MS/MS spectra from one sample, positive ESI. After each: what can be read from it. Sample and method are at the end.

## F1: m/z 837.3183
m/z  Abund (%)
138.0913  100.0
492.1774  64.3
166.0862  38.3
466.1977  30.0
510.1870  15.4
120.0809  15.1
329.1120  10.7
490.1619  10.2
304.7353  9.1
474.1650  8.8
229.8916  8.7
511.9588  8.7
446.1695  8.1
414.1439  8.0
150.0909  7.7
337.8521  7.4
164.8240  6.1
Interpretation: Small ions: 166.0862 C9H12NO2+, 150.0909 C9H12NO+, 138.0913 C8H12NO+, 120.0809 C8H10N+. Observed at 7.2 min.

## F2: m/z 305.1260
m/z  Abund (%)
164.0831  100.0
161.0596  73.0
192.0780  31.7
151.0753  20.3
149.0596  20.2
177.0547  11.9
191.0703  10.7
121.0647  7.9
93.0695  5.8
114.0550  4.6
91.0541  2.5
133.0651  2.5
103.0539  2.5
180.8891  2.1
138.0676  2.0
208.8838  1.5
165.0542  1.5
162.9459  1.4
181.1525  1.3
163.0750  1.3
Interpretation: Ranked ion formulas (unconfirmed): C12H22N2O5P+ (92% of fragment height). Small ions: 151.0753 C9H11O2+, 121.0647 C8H9O+, 93.0695 C7H9+. Observed at 8.0 min.

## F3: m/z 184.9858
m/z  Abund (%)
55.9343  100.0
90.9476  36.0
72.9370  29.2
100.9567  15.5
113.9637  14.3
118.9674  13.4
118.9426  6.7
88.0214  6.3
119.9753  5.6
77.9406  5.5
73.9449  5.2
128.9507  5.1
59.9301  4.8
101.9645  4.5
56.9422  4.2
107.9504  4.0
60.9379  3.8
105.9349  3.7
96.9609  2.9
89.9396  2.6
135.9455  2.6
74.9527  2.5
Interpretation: Likely inorganic or metal-containing ion. Observed at 7.9 min.

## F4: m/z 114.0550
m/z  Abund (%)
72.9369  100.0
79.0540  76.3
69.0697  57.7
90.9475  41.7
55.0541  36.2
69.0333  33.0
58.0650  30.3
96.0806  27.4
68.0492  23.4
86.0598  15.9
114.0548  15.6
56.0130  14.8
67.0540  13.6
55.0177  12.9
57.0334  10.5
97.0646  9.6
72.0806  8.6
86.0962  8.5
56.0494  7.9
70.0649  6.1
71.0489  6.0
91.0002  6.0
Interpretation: Tentative composition C5H8NO2+. Observed at 8.0 min.

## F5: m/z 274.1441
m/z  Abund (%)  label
135.0439  100.0  C8H7O2+
136.0473  92.3
124.0754  28.5  C7H10NO+
72.0805  21.4  C4H10N+
125.0788  19.6
73.0838  7.9
98.0598  6.9  C5H8NO+
140.1023  5.0
139.0994  3.2
99.0630  3.1
162.0633  2.6
194.9388  2.5
70.0649  2.4
117.0694  2.3
118.0733  2.1
187.9423  2.0
126.0913  1.9
85.0837  1.8
250.7198  1.7
249.7688  1.7
Interpretation: Tentative composition C16H20NO3+. A better scan would help confirm this. Observed at 8.5 min.

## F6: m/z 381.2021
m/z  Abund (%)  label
181.0858  100.0  C10H13O3+
223.0965  62.3  C12H15O4+
114.0549  34.0  C5H8NO2+
208.0726  2.6
195.1020  2.6
190.0617  1.8
193.0477  1.2
223.1327  1.1
Interpretation: Ion C19H29N2O6+, likely [M+H]+ of C19H28N2O6; structure open. Observed at 8.1 min.
Chance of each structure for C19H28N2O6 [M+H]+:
CCOC(=O)N1CCN(C(=O)CCc2cc(OC)c(OC)c(OC)c2)CC1 8%
COc1cc(CCC(=O)N(C)CC(=O)N2CCOCC2)cc(OC)c1OC (in silico) 4%
something else 88%

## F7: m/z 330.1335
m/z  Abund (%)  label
135.0440  100.0  C8H7O2+
130.0856  15.7  C6H12NO2+
70.0652  13.8  C4H8N+
202.0569  12.5
203.0610  9.7
87.9622  6.5
71.0847  5.9  C5H11+
119.0340  5.7  C4H7O4+
112.9676  5.4
Interpretation: Tentative composition C18H20NO5+. Observed at 8.3 min.
Chance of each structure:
dipiperonylaminoethanol, OCCN(Cc1ccc2c(c1)OCO2)Cc1ccc2c(c1)OCO2 as [M+H]+ 12%
[4-(3-methoxy-3-oxoprop-1-enyl)phenyl] 4-methoxybenzoate, COC(=O)C=Cc1ccc(OC(=O)c2ccc(OC)cc2)cc1 as [M+NH4]+ 3%
something else 85%

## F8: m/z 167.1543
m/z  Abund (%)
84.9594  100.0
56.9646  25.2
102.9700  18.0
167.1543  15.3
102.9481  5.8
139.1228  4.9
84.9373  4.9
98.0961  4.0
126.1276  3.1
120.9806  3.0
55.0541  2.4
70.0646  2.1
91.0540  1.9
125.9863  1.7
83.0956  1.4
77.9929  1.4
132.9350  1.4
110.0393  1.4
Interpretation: Tentative composition C10H19N2+. The call may need more than this one scan. Some main peaks are unassigned, so the spectrum may be mixed. Observed at 8.3 min.

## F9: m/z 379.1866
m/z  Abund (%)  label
179.0703  100.0  C10H11O3+
114.0547  72.7  C5H8NO2+
221.0815  20.2
137.0596  17.7  C8H9O2+
274.9541  3.9
Interpretation: Tentative composition C19H27N2O6+. Observed at 8.5 min.

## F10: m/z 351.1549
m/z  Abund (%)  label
114.0546  100.0  C5H8NO2+
179.0702  81.2  C10H11O3+
137.0595  26.4  C8H9O2+
221.0811  9.5  C12H13O4+
69.0332  2.1
Interpretation: Tentative composition C17H23N2O6+. Observed at 8.5 min.

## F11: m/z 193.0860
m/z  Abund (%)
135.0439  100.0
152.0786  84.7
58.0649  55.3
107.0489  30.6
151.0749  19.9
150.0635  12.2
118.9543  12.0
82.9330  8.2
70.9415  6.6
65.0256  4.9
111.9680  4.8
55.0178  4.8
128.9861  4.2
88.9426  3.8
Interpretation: Tentative composition C11H13O3+. Some main peaks are unassigned, so the spectrum may be mixed. Observed at 8.0 min.

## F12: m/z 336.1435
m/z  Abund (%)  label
181.0858  100.0  C10H13O3+
114.0548  38.6  C5H8NO2+
223.0965  19.6  C12H15O4+
190.0623  6.0
208.0730  4.4
195.1008  2.6
193.0495  2.3
179.0704  2.3
69.0334  2.1
162.0674  1.7
180.0752  1.2
148.0519  1.1
Interpretation: Ion C17H22NO6+, likely [M+H]+ of C17H21NO6; structure open. Observed at 8.1 min.
Chance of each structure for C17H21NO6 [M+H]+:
COc1cc(CCC(=O)N2CCC3OC3C2=O)cc(OC)c1OC 20%
something else 80%

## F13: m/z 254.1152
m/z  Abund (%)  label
167.0702  100.0  C10H10NNa+•
180.0781  28.5  C11H11NNa+ (loss of C3H6O2)
165.0544  11.2  C10H8NNa+•
121.0643  8.7  C8H9O+
149.0596  7.4  C9H9O2+
93.0695  4.8  C7H9+
91.0538  4.4  C7H7+
137.0590  4.0  C8H9O2+
123.0443  3.9
219.1946  3.2
87.0436  3.0
210.1940  3.0
65.0183  2.7
Interpretation: [M+Na]+ of C14H17NO2; best candidate, uncertain: Piperlotine A, COc1ccc(C=CC(=O)N2CCCC2)cc1. Likely class: Cinnamic acids and derivatives. Another ion of the same compound would help confirm this. Observed at 7.4 min.

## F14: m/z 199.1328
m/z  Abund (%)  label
55.0541  100.0  C4H7+
111.0438  94.0  C6H7O2+ (loss of C5H12O)
74.0961  91.9
57.0697  43.8  C4H9+
125.0595  36.4  C7H9O2+ (loss of C4H10O)
107.0853  29.3  C8H11+ (loss of C3H8O3)
97.0074  27.3
106.9917  20.1
78.9967  19.8
93.0696  19.3  C7H9+
125.0025  17.1
135.0801  16.6  C9H11O+ (loss of C2H8O2)
83.0488  15.2  C5H7O+
95.0852  14.0  C7H11+
97.0646  13.9  C6H9O+
81.0696  12.2  C6H9+
100.0753  11.8
79.0538  11.8  C6H7+
72.0440  11.4
53.9389  9.8
145.1012  9.1  C11H13+ (loss of 3 H2O)
91.0539  8.9  C7H7+
Interpretation: Ion C11H19O3+, likely [M+H]+ of C11H18O3; structure open. Observed at 8.5 min.

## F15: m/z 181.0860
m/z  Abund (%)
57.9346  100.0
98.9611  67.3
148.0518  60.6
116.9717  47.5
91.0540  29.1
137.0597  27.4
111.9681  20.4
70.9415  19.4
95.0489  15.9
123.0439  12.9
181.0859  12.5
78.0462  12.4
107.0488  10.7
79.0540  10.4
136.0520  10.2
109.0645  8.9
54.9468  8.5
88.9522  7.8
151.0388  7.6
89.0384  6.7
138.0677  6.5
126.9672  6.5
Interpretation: Composition C10H13O3+; not identified further. Possibly formed in the source. Some main peaks are unassigned, so the spectrum may be mixed. Observed at 8.1 min.

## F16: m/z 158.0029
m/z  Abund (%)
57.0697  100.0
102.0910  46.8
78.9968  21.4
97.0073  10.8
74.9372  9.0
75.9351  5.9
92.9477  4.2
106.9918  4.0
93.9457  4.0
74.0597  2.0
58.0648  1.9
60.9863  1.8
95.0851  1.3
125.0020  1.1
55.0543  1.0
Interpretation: No confident match or formula. Observed at 8.5 min.

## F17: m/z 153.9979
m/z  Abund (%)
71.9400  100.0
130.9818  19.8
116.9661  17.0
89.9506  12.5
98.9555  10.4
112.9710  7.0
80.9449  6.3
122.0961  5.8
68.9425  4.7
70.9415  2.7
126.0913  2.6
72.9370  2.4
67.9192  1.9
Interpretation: Likely inorganic or metal-containing ion. Observed at 7.6 min.

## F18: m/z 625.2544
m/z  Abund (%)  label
325.1066  100.0  C19H17O5+
351.0858  79.3  C20H15O6+
307.0964  78.0  C19H15O4+
293.0813  42.5  C18H13O4+
121.0649  19.7  C8H9O+
265.0860  19.0  C17H13O3+
201.0548  18.6  C12H9O3+
297.1125  9.0  C18H17O4+
323.0909  8.4  C19H15O5+
164.0709  5.9  C9H10NO2+
233.0605  5.4
137.0597  4.5  C8H9O2+
279.1015  4.2  C18H15O3+
462.1910  3.8
292.0732  3.4
310.0842  2.9
247.0752  2.5
264.0779  2.4
237.0923  2.3
275.0700  2.1
307.0545  2.0
308.0686  1.9
Interpretation: Likely Grossamide or its isomer, COc1cc(C2Oc3c(OC)cc(C=CC(=O)NCCc4ccc(O)cc4)cc3C2C(=O)NCCc2ccc(O)cc2)ccc1O or a close isomer (C36H36N2O8, [M+H]+). Likely class: 2-arylbenzofuran flavonoids. Observed at 7.8 min.
Chance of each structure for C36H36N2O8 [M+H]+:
Grossamide or its isomer, COc1cc(C2Oc3c(OC)cc(C=CC(=O)NCCc4ccc(O)cc4)cc3C2C(=O)NCCc2ccc(O)cc2)ccc1O 36%
COc1cc(C=C(C(=O)NCCc2ccc(O)cc2)C(=Cc2ccc(O)c(OC)c2)C(=O)NCCc2ccc(O)cc2)ccc1O 5%
COc1cc(O)cc(C2Oc3c(OC)cc(C=CC(=O)NCCc4ccc(O)cc4)cc3C2C(=O)NCCc2ccc(O)cc2)c1 3%
something else 56%

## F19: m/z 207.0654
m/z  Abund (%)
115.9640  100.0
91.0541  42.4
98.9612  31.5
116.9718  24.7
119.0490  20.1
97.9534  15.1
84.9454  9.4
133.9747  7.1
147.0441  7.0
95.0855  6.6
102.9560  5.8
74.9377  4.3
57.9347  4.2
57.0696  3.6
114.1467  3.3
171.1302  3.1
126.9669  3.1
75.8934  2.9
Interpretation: Composition C11H11O4+; not identified further. Some main peaks are unassigned, so the spectrum may be mixed. Observed at 8.7 min.

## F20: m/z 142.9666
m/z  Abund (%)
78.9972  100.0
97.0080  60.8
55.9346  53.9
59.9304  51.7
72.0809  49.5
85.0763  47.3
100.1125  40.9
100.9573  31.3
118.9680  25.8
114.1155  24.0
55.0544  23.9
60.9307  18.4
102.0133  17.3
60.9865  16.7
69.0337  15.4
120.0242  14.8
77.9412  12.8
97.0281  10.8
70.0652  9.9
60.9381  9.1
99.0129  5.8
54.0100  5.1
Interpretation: Not annotated. Observed at 8.0 min.

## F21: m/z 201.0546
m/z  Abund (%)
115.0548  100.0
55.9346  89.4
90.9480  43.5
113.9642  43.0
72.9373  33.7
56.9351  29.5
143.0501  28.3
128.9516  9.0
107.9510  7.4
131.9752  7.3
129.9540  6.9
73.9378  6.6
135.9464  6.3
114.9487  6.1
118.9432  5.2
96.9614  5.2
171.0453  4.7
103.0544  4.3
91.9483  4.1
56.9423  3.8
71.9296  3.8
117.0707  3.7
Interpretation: [M+H-H2O]+ of C12H10O4; best candidate, uncertain: Piperic Acid, O=C(O)C=CC=Cc1ccc2c(c1)OCO2. Some main peaks are unassigned, so the spectrum may be mixed. Observed at 7.3 min.

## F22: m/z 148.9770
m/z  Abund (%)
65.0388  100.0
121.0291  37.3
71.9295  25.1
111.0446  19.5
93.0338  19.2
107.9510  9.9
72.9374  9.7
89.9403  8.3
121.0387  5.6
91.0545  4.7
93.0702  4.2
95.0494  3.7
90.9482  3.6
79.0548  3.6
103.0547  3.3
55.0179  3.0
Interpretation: No confident match or formula. Observed at 8.2 min.

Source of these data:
Organism: Piper
Instrument: Orbitrap ID-X
Preparation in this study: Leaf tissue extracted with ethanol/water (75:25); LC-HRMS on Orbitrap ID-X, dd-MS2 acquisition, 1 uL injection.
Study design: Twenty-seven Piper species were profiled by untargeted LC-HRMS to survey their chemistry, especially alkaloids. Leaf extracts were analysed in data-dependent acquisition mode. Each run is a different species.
Extract: ethanol/water 75:25
Method: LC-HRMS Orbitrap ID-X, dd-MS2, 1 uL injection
Material: leaf
Project: Piper Plants LC-HRMS Screening
Tags: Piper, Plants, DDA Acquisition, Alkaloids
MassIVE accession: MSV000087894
